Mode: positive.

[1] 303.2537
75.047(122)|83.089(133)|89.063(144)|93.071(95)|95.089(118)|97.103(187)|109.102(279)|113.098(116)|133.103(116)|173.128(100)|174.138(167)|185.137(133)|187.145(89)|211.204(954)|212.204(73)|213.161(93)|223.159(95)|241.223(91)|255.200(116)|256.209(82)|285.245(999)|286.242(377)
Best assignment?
The ion is C17H35O4+. This scan alone may not settle the call. Retention 395 s.

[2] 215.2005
97.067(169)|109.101(121) (C8H13+)|128.113(114)|141.128(123) (C9H17O+ (loss of C4H10O))|143.105(43) (C8H15O2+ (loss of C5H12))|145.122(94) (C8H17O2+ (loss of C5H10))|215.201(999) (C13H27O2+ precursor)
Which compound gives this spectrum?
Likely formula C13H26O2 ([M+H]+, ion C13H27O2+). (p = 0.91). Retention 395 s.
Possible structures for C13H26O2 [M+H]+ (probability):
  0.32 Pentyl octanoate, CCCCCCCC(=O)OCCCCC
  0.08 2-methylbutyl octanoate, CCCCCCCC(=O)OCC(C)CC
  0.60 other

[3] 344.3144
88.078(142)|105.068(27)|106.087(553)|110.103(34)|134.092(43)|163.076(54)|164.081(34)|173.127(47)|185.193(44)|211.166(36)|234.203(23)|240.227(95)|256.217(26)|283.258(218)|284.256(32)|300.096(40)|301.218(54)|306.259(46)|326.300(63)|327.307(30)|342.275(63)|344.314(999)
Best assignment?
The ion is C20H42NO3+. This scan alone may not settle the call. Retention 398 s.

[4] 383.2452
85.102(58) (C6H13+)|89.059(55) (C4H9O2+)|107.071(999) (C4H11O3+)|108.073(46)|187.027(242) (C4H11O6S+)|204.117(31)|303.292(122)|304.300(40)
What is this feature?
Tentatively 2-(2-tetradecoxyethoxy)ethyl hydrogen sulfate, CCCCCCCCCCCCCCOCCOCCOS(=O)(=O)O or a related isomer (C18H38O6S, [M+H]+). Likely class: Organic sulfuric acids and derivatives. This scan alone may not settle the call. (p = 0.60). Retention 399 s.
Possible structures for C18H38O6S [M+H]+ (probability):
  0.60 2-(2-tetradecoxyethoxy)ethyl hydrogen sulfate, CCCCCCCCCCCCCCOCCOCCOS(=O)(=O)O
  0.40 other

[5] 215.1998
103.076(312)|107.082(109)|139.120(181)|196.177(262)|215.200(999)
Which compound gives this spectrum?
Likely formula C13H26O2 ([M+H]+, ion C13H27O2+). Retention 399 s.

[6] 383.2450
89.061(34)|107.071(999) (C4H11O3+)|108.076(40)|124.989(60) (C2H5O4S+)|127.148(31)|187.027(252) (C4H11O6S+)|217.133(41)|286.157(32)|303.290(111) (C18H39O3+ (loss of SO3))|364.309(61)
Annotation?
Likely 2-(2-tetradecoxyethoxy)ethyl hydrogen sulfate, CCCCCCCCCCCCCCOCCOCCOS(=O)(=O)O or a close isomer (C18H38O6S, [M+H]+). Likely class: Organic sulfuric acids and derivatives. (p = 0.72). Retention 400 s.
Possible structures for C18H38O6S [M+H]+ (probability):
  0.72 2-(2-tetradecoxyethoxy)ethyl hydrogen sulfate, CCCCCCCCCCCCCCOCCOCCOS(=O)(=O)O
  0.28 other

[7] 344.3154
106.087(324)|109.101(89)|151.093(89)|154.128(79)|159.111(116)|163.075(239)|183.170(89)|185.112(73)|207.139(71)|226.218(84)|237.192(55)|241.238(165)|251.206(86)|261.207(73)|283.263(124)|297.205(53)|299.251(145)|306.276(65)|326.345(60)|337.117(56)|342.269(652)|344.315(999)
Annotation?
Best ion formula, uncertain: C20H42NO3+. Retention 401 s.

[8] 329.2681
97.069(69)|97.099(79)|98.073(56)|109.105(88)|111.114(72)|121.101(117) (C9H13+)|123.117(151) (C9H15+)|149.132(174) (C11H17+)|151.141(60)|153.124(129)|163.148(103) (C12H19+)|193.194(61) (C14H25+)|196.172(75)|217.081(84)|219.215(414)|237.221(999) (C16H29O+ (loss of C3H8O3))|238.227(219)|255.231(330) (C16H31O2+ (loss of C3H6O2))|311.260(533)|312.257(144)|313.265(126)|329.270(431) (C19H37O4+ precursor)
Which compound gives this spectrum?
Tentatively the lipid MG 16:1 (C19H36O4, [M+H]+). (p = 0.58). Retention 402 s.

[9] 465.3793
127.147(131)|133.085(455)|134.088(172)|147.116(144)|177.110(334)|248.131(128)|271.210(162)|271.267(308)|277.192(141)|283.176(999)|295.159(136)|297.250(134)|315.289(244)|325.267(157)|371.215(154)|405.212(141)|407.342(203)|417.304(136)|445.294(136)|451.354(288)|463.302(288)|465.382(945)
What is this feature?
Best ion formula, uncertain: C25H53O7+. Retention 402 s.

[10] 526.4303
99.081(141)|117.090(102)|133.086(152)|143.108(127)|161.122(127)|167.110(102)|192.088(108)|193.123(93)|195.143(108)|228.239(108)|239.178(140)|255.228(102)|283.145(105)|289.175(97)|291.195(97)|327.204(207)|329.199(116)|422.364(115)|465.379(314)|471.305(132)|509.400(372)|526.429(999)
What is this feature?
Best ion formula, uncertain: C27H60NO8+. Another ion of the same compound would help confirm this. Retention 402 s.

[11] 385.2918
89.061(5)|107.070(108) (C4H11O3+)|108.078(10)|133.098(8)|187.025(23)|189.027(5)|217.194(8)|242.173(7)|246.217(6)|303.295(22)|304.294(13)|324.323(19)|325.330(10)|327.287(6) (C20H39O3+ (loss of H3NaO2))|341.237(7)|366.302(8)|383.266(9)|385.292(999) (C20H42NaO5+ precursor)
What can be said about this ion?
Tentatively 3,6,9,12-Tetraoxatetracosan-1-ol, CCCCCCCCCCCCOCCOCCOCCOCCO or a related isomer (C20H42O5, [M+Na]+). Another ion of the same compound would help confirm this. (p = 0.60). Retention 403 s.

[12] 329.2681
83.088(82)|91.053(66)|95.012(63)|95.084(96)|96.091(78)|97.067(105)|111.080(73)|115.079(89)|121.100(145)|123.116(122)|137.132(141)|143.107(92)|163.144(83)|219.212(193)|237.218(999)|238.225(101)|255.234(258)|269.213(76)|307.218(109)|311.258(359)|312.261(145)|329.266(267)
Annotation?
The ion is C19H37O4+. This scan alone may not settle the call. Retention 403 s.

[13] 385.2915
95.054(6)|107.071(125) (C4H11O3+)|108.074(8)|127.074(10)|187.025(22)|208.143(8)|225.142(13)|241.132(7)|268.218(6)|279.237(7)|291.203(8)|303.286(27)|307.113(7)|310.227(6)|338.202(7)|345.313(5)|349.281(7)|367.296(7)|383.411(6)|385.292(999) (C20H42NaO5+ precursor)
Identity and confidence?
Tentatively 3,6,9,12-Tetraoxatetracosan-1-ol, CCCCCCCCCCCCOCCOCCOCCOCCO or a related isomer (C20H42O5, [M+Na]+). Likely class: Organooxygen compounds. Another ion of the same compound would help confirm this. (p = 0.69). Retention 404 s.

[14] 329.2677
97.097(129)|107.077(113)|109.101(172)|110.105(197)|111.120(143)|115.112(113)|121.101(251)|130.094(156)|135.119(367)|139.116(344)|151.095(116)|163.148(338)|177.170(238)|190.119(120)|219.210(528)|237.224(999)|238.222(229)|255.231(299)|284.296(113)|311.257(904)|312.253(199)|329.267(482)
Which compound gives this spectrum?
The ion is C19H37O4+. Retention 404 s.

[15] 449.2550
369.296(999) (C20H42NaO4+ (loss of SO3))|370.297(190)|371.304(33)|449.255(129) (C20H42NaO7S+ precursor)
What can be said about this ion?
Likely 2-[2-(2-tetradecoxyethoxy)ethoxy]ethyl hydrogen sulfate, CCCCCCCCCCCCCCOCCOCCOCCOS(=O)(=O)O or a close isomer (C20H42O7S, [M+Na]+). Likely class: Organic sulfuric acids and derivatives. (p = 0.79). Retention 405 s.
Possible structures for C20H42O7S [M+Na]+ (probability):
  0.79 2-[2-(2-tetradecoxyethoxy)ethoxy]ethyl hydrogen sulfate, CCCCCCCCCCCCCCOCCOCCOCCOS(=O)(=O)O
  0.21 other

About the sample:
Source: Homo sapiens
Acquired on: maXis
Preparation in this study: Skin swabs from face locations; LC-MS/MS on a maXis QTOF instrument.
Time: day 1, 4 hours after first use
Treatment: Colgate facial cleanser
Material: facial skin swab
Data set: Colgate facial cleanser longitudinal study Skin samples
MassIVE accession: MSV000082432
